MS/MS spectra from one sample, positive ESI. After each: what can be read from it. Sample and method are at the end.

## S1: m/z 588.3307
moz:86.0966; intensity:205; ion:C5H12N+ / moz:104.1071; intensity:858; ion:C5H14NO+ / moz:125.0001; intensity:68; ion:C2H6O4P+ /
moz:184.0736; intensity:999; ion:C5H15NO4P+ / moz:524.2776; intensity:160; ion:C27H43NO7P+ / moz:538.2946; intensity:85; ion:C28H45NO7P+ /
moz:556.3043; intensity:216; ion:C28H47NO8P+
Interpretation: Best ion formula, uncertain: C29H51NO9P+. Confidence 0.87. Retention 8.6 min.

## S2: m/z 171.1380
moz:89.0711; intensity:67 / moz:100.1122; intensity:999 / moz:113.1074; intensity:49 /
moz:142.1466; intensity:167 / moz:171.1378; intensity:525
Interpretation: Ion C10H19O2+, likely [M+H]+ of C10H18O2; structure open. Much of the strong signal is not assigned to this ion. Retention 8.7 min.

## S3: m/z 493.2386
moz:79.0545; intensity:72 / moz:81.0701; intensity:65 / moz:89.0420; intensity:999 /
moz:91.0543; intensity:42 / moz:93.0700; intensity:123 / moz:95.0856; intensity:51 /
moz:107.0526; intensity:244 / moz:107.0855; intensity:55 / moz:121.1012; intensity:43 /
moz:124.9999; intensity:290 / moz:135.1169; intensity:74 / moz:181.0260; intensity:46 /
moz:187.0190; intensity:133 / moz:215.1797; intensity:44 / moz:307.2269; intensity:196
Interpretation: By mass alone: 135.1169 C10H15+, 107.0855 C8H11+, 95.0856 C7H11+, 93.0700 C7H9+, 81.0701 C6H9+, 79.0545 C6H7+. Retention 9.0 min.

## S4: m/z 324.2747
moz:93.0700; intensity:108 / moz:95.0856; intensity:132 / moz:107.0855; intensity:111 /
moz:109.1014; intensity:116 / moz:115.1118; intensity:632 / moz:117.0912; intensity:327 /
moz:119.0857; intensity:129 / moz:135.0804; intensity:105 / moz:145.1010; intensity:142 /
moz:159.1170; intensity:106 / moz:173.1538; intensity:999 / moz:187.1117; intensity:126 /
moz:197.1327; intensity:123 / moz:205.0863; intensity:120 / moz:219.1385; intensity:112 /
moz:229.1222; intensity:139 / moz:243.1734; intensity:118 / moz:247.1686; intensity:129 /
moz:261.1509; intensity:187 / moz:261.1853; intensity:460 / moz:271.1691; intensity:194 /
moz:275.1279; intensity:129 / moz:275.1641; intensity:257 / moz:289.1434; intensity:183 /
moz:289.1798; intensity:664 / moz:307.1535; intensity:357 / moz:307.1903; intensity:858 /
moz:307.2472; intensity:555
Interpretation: Ion C16H38NO5+, likely [M+NH4]+ of C16H34O5; structure open. Much of the strong signal is not assigned to this ion. Retention 9.0 min.

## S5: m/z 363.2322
moz:81.0702; intensity:126; ion:C6H9+ / moz:91.0544; intensity:115; ion:C7H7+ / moz:93.0699; intensity:128; ion:C7H9+ /
moz:95.0492; intensity:134; ion:C6H7O+ / moz:97.0649; intensity:137; ion:C6H9O+ / moz:105.0700; intensity:155; ion:C8H9+ /
moz:107.0856; intensity:140; ion:C8H11+ / moz:109.0649; intensity:98; ion:C7H9O+ / moz:109.1012; intensity:116; ion:C8H13+ /
moz:119.0856; intensity:221; ion:C9H11+ / moz:121.1011; intensity:105; ion:C9H13+ / moz:131.0857; intensity:251; ion:C10H11+ /
moz:133.1012; intensity:999; ion:C10H13+ / moz:135.0805; intensity:122; ion:C9H11O+ / moz:143.0856; intensity:121; ion:C11H11+ /
moz:145.1012; intensity:174; ion:C11H13+ / moz:147.0806; intensity:147; ion:C10H11O+ / moz:157.1016; intensity:150; ion:C12H13+ /
moz:159.0807; intensity:98; ion:C11H11O+ / moz:159.1169; intensity:132; ion:C12H15+ / moz:161.0962; intensity:150; ion:C11H13O+ /
moz:171.1171; intensity:145; ion:C13H15+ / moz:173.0965; intensity:117; ion:C12H13O+ / moz:183.1169; intensity:114; ion:C14H15+ /
moz:187.1118; intensity:119; ion:C13H15O+ / moz:197.1324; intensity:144; ion:C15H17+ / moz:225.1278; intensity:105; ion:C16H17O+ /
moz:267.1747; intensity:168; ion:C19H23O+
Interpretation: Best ion formula, uncertain: C25H31O2+. Confidence 0.61. Retention 9.0 min.

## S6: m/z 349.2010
moz:79.0545; intensity:348; ion:C6H7+ / moz:81.0701; intensity:367; ion:C6H9+ / moz:91.0543; intensity:332; ion:C7H7+ /
moz:93.0700; intensity:418; ion:C7H9+ / moz:95.0856; intensity:376; ion:C7H11+ / moz:97.0650; intensity:336; ion:C6H9O+ /
moz:105.0701; intensity:355; ion:C8H9+ / moz:107.0856; intensity:579; ion:C8H11+ / moz:109.1012; intensity:311; ion:C8H13+ /
moz:119.0855; intensity:433; ion:C9H11+ / moz:121.1010; intensity:397; ion:C9H13+ / moz:131.0857; intensity:369; ion:C10H11+ /
moz:133.1012; intensity:417; ion:C10H13+ / moz:135.0804; intensity:312; ion:C9H11O+ / moz:145.1012; intensity:428; ion:C11H13+ /
moz:147.0805; intensity:354; ion:C10H11O+ / moz:149.0962; intensity:315; ion:C10H13O+ / moz:157.1011; intensity:346; ion:C12H13+ /
moz:159.1169; intensity:425; ion:C12H15+ / moz:161.0962; intensity:368; ion:C11H13O+ / moz:171.1169; intensity:373; ion:C13H15+ /
moz:175.1118; intensity:317; ion:C12H15O+ / moz:187.1120; intensity:314; ion:C13H15O+ / moz:271.1693; intensity:420; ion:C18H23O2+ /
moz:285.1851; intensity:309; ion:C19H25O2+ / moz:331.1902; intensity:602; ion:C20H27O4+ / moz:332.1934; intensity:497 /
moz:349.2000; intensity:999; ion:C20H29O5+ (precursor)
Interpretation: Ion C20H29O5+, likely [M+H]+ of C20H28O5; structure open. Confidence 0.86. Retention 9.1 min.

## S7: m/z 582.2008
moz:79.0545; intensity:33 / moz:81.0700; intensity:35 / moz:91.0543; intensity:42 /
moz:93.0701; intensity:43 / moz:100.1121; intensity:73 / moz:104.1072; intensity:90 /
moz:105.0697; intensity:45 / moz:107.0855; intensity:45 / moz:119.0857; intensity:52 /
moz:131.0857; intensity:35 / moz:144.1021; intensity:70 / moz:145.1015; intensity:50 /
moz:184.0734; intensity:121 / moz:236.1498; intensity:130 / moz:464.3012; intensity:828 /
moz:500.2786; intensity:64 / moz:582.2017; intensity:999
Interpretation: By mass alone: 145.1015 C11H13+, 144.1021 C7H14NO2+, 119.0857 C9H11+, 107.0855 C8H11+, 105.0697 C8H9+, 104.1072 C5H14NO+, 100.1121 C6H14N+, 93.0701 C7H9+, 91.0543 C7H7+. Retention 9.1 min.

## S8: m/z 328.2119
moz:107.0854; intensity:43; ion:C8H11+ / moz:121.1014; intensity:44; ion:C9H13+ / moz:135.0805; intensity:45; ion:C9H11O+ /
moz:139.0390; intensity:641; ion:C7H7O3+ / moz:149.0962; intensity:117; ion:C10H13O+ / moz:153.0549; intensity:49; ion:C8H9O3+ /
moz:155.1068; intensity:129; ion:C9H15O2+ / moz:163.1121; intensity:51; ion:C11H15O+ / moz:181.0497; intensity:999 /
moz:191.1067; intensity:66 / moz:199.0602; intensity:863; ion:C9H11O5+ / moz:209.1174; intensity:397; ion:C12H17O3+ /
moz:237.1122; intensity:168 / moz:261.1479; intensity:44; ion:C16H21O3+ / moz:265.1806; intensity:40; ion:C16H25O3+ /
moz:293.1755; intensity:112; ion:C17H25O4+ / moz:311.1877; intensity:79
Interpretation: Ion C17H30NO5+, likely [M+NH4]+ of C17H26O5; structure open. Confidence 0.85. Retention 9.1 min.

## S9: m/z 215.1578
moz:79.0545; intensity:41; ion:C6H7+ / moz:81.0701; intensity:254; ion:C6H9+ / moz:83.0857; intensity:325; ion:C6H11+ /
moz:88.0217; intensity:232; ion:C3H6NS+ / moz:95.0856; intensity:564; ion:C7H11+ / moz:105.0700; intensity:224; ion:C8H9+ /
moz:116.0529; intensity:999; ion:C5H10NS+ / moz:123.0441; intensity:617 / moz:123.0804; intensity:293 /
moz:130.1591; intensity:52; ion:C8H20N+ / moz:131.0857; intensity:42 / moz:137.0598; intensity:74 /
moz:142.0686; intensity:98; ion:C7H12NS+ / moz:155.1067; intensity:169 / moz:215.1584; intensity:664; ion:C11H23N2S+ (precursor)
Interpretation: Ion C11H23N2S+, likely [M+H]+ of C11H22N2S; structure open. Confidence 0.75. Retention 9.2 min.
Candidates for C11H22N2S [M+H]+, with the chance of each: 3-cyclohexyl-1,1-diethylthiourea, CCN(CC)C(=S)NC1CCCCC1 0.10 | none of these 0.90

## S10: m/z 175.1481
moz:79.0545; intensity:71; ion:C6H7+ / moz:81.0702; intensity:125; ion:C6H9+ / moz:91.0543; intensity:253; ion:C7H7+ /
moz:93.0699; intensity:145; ion:C7H9+ / moz:95.0858; intensity:105; ion:C7H11+ / moz:98.9843; intensity:398 /
moz:101.0605; intensity:17 / moz:105.0699; intensity:237; ion:C8H9+ / moz:107.0855; intensity:69; ion:C8H11+ /
moz:109.0651; intensity:19 / moz:109.1013; intensity:21; ion:C8H13+ / moz:117.0702; intensity:16; ion:C9H9+ /
moz:119.0857; intensity:369; ion:C9H11+ / moz:121.1015; intensity:21; ion:C9H13+ / moz:129.0701; intensity:50 /
moz:131.0857; intensity:66; ion:C10H11+ / moz:133.0650; intensity:56 / moz:133.1014; intensity:380; ion:C10H13+ /
moz:142.0783; intensity:18 / moz:147.0805; intensity:60 / moz:147.1169; intensity:251; ion:C11H15+ /
moz:157.1014; intensity:94 / moz:175.1483; intensity:999; ion:C13H19+ (precursor)
Interpretation: Composition C13H19+; not identified further. Possibly formed in the source. Confidence 0.98. Retention 9.2 min.

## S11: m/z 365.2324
moz:79.0545; intensity:692; ion:C6H7+ / moz:81.0701; intensity:999; ion:C6H9+ / moz:91.0543; intensity:564; ion:C7H7+ /
moz:93.0700; intensity:785; ion:C7H9+ / moz:95.0492; intensity:390; ion:C6H7O+ / moz:95.0856; intensity:380; ion:C7H11+ /
moz:105.0700; intensity:634; ion:C8H9+ / moz:107.0492; intensity:357; ion:C7H7O+ / moz:107.0856; intensity:625; ion:C8H11+ /
moz:109.0649; intensity:650; ion:C7H9O+ / moz:117.0700; intensity:430; ion:C9H9+ / moz:119.0857; intensity:633; ion:C9H11+ /
moz:121.1013; intensity:706; ion:C9H13+ / moz:129.0700; intensity:455; ion:C10H9+ / moz:131.0856; intensity:822; ion:C10H11+ /
moz:133.1013; intensity:369; ion:C10H13+ / moz:135.0804; intensity:358; ion:C9H11O+ / moz:143.0858; intensity:402; ion:C11H11+ /
moz:145.1013; intensity:626; ion:C11H13+ / moz:147.0805; intensity:491; ion:C10H11O+ / moz:147.1170; intensity:347; ion:C11H15+ /
moz:149.0963; intensity:698; ion:C10H13O+ / moz:157.1014; intensity:383; ion:C12H13+ / moz:161.0965; intensity:516; ion:C11H13O+ /
moz:163.1120; intensity:381; ion:C11H15O+ / moz:169.1010; intensity:371; ion:C13H13+ / moz:171.1169; intensity:450; ion:C13H15+ /
moz:187.1120; intensity:459; ion:C13H15O+
Interpretation: Ion C21H33O5+, likely [M+H]+ of C21H32O5; structure open. Confidence 0.83. Retention 9.2 min.

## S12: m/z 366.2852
moz:81.0701; intensity:201; ion:C6H9+ / moz:83.0858; intensity:439; ion:C6H11+ / moz:89.0599; intensity:817; ion:C4H9O2+ /
moz:93.0700; intensity:142; ion:C7H9+ / moz:95.0855; intensity:209; ion:C7H11+ / moz:97.0650; intensity:150; ion:C6H9O+ /
moz:97.1013; intensity:413; ion:C7H13+ / moz:107.0856; intensity:144; ion:C8H11+ / moz:109.1014; intensity:152; ion:C8H13+ /
moz:111.1170; intensity:208; ion:C8H15+ / moz:117.0548; intensity:169; ion:C5H9O3+ / moz:119.0857; intensity:149; ion:C9H11+ /
moz:121.1013; intensity:131; ion:C9H13+ / moz:133.0861; intensity:140; ion:C6H13O3+ / moz:135.1170; intensity:207; ion:C10H15+ /
moz:151.0967; intensity:999; ion:C6H15O4+ / moz:153.1276; intensity:335; ion:C10H17O+ / moz:155.1069; intensity:232; ion:C9H15O2+ /
moz:271.1693; intensity:204 / moz:285.1845; intensity:163 / moz:289.1799; intensity:172 /
moz:299.1648; intensity:150 / moz:303.1957; intensity:262 / moz:313.1796; intensity:158 /
moz:317.1751; intensity:245 / moz:331.1906; intensity:407 / moz:349.1638; intensity:178 /
moz:349.2014; intensity:389
Interpretation: Ion C18H40NO6+, likely [M+NH4]+ of C18H36O6; structure open. Confidence 0.87. Retention 9.3 min.

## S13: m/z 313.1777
moz:81.0701; intensity:239; ion:C6H9+ / moz:93.0700; intensity:163; ion:C7H9+ / moz:95.0856; intensity:574; ion:C7H11+ /
moz:105.0700; intensity:177; ion:C8H9+ / moz:117.0700; intensity:146; ion:C9H9+ / moz:119.0857; intensity:182; ion:C9H11+ /
moz:123.0805; intensity:322; ion:C8H11O+ / moz:129.0700; intensity:273; ion:C10H9+ / moz:131.0857; intensity:197; ion:C10H11+ /
moz:133.1013; intensity:157; ion:C10H13+ / moz:142.1592; intensity:155 / moz:143.0856; intensity:312; ion:C11H11+ /
moz:155.0859; intensity:189; ion:C12H11+ / moz:157.1014; intensity:315; ion:C12H13+ / moz:169.1014; intensity:292; ion:C13H13+ /
moz:171.1169; intensity:339; ion:C13H15+ / moz:172.1697; intensity:179 / moz:183.1169; intensity:255; ion:C14H15+ /
moz:185.1326; intensity:270; ion:C14H17+ / moz:197.1326; intensity:276; ion:C15H17+ / moz:213.0889; intensity:206 /
moz:221.1329; intensity:160; ion:C17H17+ / moz:239.1434; intensity:147; ion:C17H19O+ / moz:239.1799; intensity:325; ion:C18H23+ /
moz:263.1802; intensity:239 / moz:268.2638; intensity:999 / moz:281.1901; intensity:355 /
moz:313.1795; intensity:217; ion:C20H25O3+ (precursor)
Interpretation: Best ion formula, uncertain: C20H25O3+. Confidence 0.74. Retention 9.3 min.

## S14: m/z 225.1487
moz:79.0545; intensity:324; ion:C6H7+ / moz:81.0701; intensity:345; ion:C6H9+ / moz:83.0495; intensity:211; ion:C5H7O+ /
moz:91.0544; intensity:986; ion:C7H7+ / moz:93.0701; intensity:313; ion:C7H9+ / moz:95.0493; intensity:392; ion:C6H7O+ /
moz:95.0857; intensity:232; ion:C7H11+ / moz:100.1123; intensity:361 / moz:105.0700; intensity:396; ion:C8H9+ /
moz:107.0857; intensity:279; ion:C8H11+ / moz:117.0701; intensity:488; ion:C9H9+ / moz:119.0857; intensity:993; ion:C9H11+ /
moz:121.1013; intensity:999; ion:C9H13+ / moz:123.0806; intensity:275; ion:C8H11O+ / moz:129.0701; intensity:247; ion:C10H9+ /
moz:131.0857; intensity:275; ion:C10H11+ / moz:133.1013; intensity:913; ion:C10H13+ / moz:147.1171; intensity:754; ion:C11H15+ /
moz:149.0963; intensity:282; ion:C10H13O+ / moz:151.1118; intensity:356; ion:C10H15O+ / moz:157.1014; intensity:392; ion:C12H13+ /
moz:161.0964; intensity:761; ion:C11H13O+ / moz:165.1276; intensity:255; ion:C11H17O+ / moz:169.0865; intensity:429; ion:C9H13O3+ /
moz:175.1121; intensity:292; ion:C12H15O+ / moz:193.1231; intensity:251; ion:C12H17O2+ / moz:207.1380; intensity:492; ion:C13H19O2+ /
moz:225.1489; intensity:828; ion:C13H21O3+ (precursor)
Interpretation: Ion C13H21O3+, likely [M+H]+ of C13H20O3; structure open. Confidence 0.83. Retention 9.4 min.

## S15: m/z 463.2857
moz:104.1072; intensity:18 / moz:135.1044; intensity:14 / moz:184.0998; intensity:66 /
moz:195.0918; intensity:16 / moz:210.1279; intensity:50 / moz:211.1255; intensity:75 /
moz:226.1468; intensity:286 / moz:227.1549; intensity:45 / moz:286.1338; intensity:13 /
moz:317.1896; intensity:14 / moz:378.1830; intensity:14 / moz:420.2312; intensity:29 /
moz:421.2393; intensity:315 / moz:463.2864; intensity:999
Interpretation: Losses from the precursor: C3H6 to 421.2393. By mass alone: 104.1072 C5H14NO+. Retention 9.4 min.

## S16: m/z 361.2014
moz:81.0702; intensity:279; ion:C6H9+ / moz:93.0700; intensity:253; ion:C7H9+ / moz:95.0492; intensity:217; ion:C6H7O+ /
moz:95.0856; intensity:208; ion:C7H11+ / moz:105.0701; intensity:244; ion:C8H9+ / moz:107.0494; intensity:230; ion:C7H7O+ /
moz:107.0856; intensity:233; ion:C8H11+ / moz:109.0649; intensity:277; ion:C7H9O+ / moz:111.0441; intensity:276; ion:C6H7O2+ /
moz:119.0858; intensity:248; ion:C9H11+ / moz:121.1014; intensity:226; ion:C9H13+ / moz:123.0443; intensity:336; ion:C7H7O2+ /
moz:131.0857; intensity:276; ion:C10H11+ / moz:132.1021; intensity:922 / moz:133.1060; intensity:339 /
moz:135.0807; intensity:241; ion:C9H11O+ / moz:145.1015; intensity:222; ion:C11H13+ / moz:147.0807; intensity:265; ion:C10H11O+ /
moz:177.0913; intensity:999; ion:C11H13O2+ / moz:185.0962; intensity:202; ion:C13H13O+ / moz:207.1014; intensity:255; ion:C12H15O3+ /
moz:255.2320; intensity:198 / moz:256.2356; intensity:808 / moz:283.1695; intensity:211; ion:C19H23O2+ /
moz:311.1644; intensity:269; ion:C20H23O3+ / moz:329.1751; intensity:287; ion:C20H25O4+ / moz:343.1908; intensity:353; ion:C21H27O4+ /
moz:361.2008; intensity:573; ion:C21H29O5+ (precursor)
Interpretation: Ion C21H29O5+, likely [M+H]+ of C21H28O5; structure open. Confidence 0.77. Retention 9.4 min.

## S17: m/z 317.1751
moz:79.0545; intensity:75; ion:C6H7+ / moz:81.0701; intensity:70; ion:C6H9+ / moz:88.0759; intensity:360 /
moz:89.0792; intensity:112 / moz:91.0543; intensity:92; ion:C7H7+ / moz:93.0701; intensity:201; ion:C7H9+ /
moz:95.0856; intensity:74; ion:C7H11+ / moz:105.0701; intensity:77; ion:C8H9+ / moz:106.0864; intensity:103 /
moz:107.0492; intensity:68; ion:C7H7O+ / moz:107.0854; intensity:180; ion:C8H11+ / moz:109.1013; intensity:72; ion:C8H13+ /
moz:117.0700; intensity:176; ion:C9H9+ / moz:119.0858; intensity:93; ion:C9H11+ / moz:121.0650; intensity:244; ion:C8H9O+ /
moz:135.0806; intensity:525; ion:C9H11O+ / moz:145.0650; intensity:188; ion:C10H9O+ / moz:149.0600; intensity:74; ion:C9H9O2+ /
moz:163.0756; intensity:812; ion:C10H11O2+ / moz:177.0911; intensity:73; ion:C11H13O2+ / moz:181.0862; intensity:72; ion:C10H13O3+ /
moz:191.0706; intensity:156; ion:C11H11O3+ / moz:195.1019; intensity:999; ion:C11H15O3+ / moz:223.0967; intensity:240; ion:C12H15O4+ /
moz:256.2358; intensity:215 / moz:299.1650; intensity:83; ion:C19H23O3+ / moz:299.2010; intensity:93 /
moz:317.1749; intensity:219; ion:C19H25O4+ (precursor)
Interpretation: Ion C19H25O4+, likely [M+H]+ of C19H24O4; structure open. Confidence 0.72. Retention 9.5 min.

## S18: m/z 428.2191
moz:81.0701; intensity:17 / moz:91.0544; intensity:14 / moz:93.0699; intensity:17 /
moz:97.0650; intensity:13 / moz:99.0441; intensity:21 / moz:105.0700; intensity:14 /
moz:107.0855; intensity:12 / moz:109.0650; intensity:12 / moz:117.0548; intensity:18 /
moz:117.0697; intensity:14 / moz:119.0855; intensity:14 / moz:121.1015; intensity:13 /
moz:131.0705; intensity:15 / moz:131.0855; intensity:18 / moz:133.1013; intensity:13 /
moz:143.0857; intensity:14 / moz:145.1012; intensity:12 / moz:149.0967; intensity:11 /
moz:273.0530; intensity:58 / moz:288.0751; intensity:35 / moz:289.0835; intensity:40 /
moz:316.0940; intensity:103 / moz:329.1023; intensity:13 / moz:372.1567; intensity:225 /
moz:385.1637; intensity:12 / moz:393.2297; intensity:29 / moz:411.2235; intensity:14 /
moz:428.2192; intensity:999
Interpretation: Reads as metal adduct ion. Confidence 0.66. Retention 9.6 min.

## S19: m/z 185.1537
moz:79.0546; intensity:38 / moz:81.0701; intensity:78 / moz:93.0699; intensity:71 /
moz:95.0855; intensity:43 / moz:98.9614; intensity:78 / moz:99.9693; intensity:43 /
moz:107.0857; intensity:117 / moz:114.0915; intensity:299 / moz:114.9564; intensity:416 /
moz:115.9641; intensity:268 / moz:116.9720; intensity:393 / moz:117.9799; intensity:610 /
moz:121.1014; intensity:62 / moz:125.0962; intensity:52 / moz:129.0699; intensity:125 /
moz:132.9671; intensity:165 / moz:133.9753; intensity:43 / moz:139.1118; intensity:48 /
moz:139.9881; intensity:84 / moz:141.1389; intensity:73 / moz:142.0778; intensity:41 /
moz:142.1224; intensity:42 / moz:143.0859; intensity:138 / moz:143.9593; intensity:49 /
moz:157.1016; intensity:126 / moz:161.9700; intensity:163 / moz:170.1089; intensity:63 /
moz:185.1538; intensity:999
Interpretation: Reads as inorganic or metal-containing ion. Confidence 0.80. Retention 9.6 min.

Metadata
Source given for the study: Ocean Environmental Samples
Acquired on: Q Exactive
Sample: method: Q Exactive
Project: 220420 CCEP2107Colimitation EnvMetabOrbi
Keywords: Ocean
Accession: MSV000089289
